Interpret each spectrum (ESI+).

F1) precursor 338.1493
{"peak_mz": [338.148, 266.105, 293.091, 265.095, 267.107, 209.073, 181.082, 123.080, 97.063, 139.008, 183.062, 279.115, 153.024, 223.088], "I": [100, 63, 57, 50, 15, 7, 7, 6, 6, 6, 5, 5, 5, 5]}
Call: Fragments: 293.091 C17H13N2O3+, 265.095 C16H13N2O2+, 97.063 C6H9O+. Likely Zolpidem carboxylic acid, Cc1ccc2nc(-c3ccc(C(=O)O)cc3)c(CC(=O)N(C)C)n2c1 (C19H19N3O3, [M+H]+). Class: Azoles. Confidence 0.83. tR 3.4 min.
Candidates for C19H19N3O3 [M+H]+, with the chance of each: Zolpidem carboxylic acid, Cc1ccc2nc(-c3ccc(C(=O)O)cc3)c(CC(=O)N(C)C)n2c1, p=83% | Cc1ccc(-c2nc3ccc(C(=O)O)cn3c2CC(=O)N(C)C)cc1, p=9% | something else, p=8%

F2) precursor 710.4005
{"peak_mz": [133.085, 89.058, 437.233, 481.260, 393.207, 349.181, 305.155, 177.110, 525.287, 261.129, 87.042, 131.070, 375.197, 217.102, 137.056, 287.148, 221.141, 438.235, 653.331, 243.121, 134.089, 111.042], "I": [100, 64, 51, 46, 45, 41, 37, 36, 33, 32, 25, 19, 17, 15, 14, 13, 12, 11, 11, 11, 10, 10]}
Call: Fragments with one fitting formula: 89.058 C4H9O2+, 87.042 C4H7O2+. tR 4.5 min.

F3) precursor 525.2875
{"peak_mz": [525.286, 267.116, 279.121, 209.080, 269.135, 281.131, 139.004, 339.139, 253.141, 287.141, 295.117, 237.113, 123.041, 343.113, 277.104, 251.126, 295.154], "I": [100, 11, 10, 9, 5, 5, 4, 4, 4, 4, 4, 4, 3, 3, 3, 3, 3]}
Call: Tentatively undecaethylene glycol, OCCOCCOCCOCCOCCOCCOCCOCCOCCOCCOCCO (C22H46O12, [M+Na]+). Class: Organooxygen compounds. Another ion of the same compound would help confirm this. Confidence 0.67. tR 3.8 min.

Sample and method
Source given for the study: Homo sapiens
Mass spectrometer: maXis
Method: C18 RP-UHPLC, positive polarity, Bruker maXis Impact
Extract: ethanol
Dataset: CIAO C18-LC-MS/MS Positive Polarity
Accession: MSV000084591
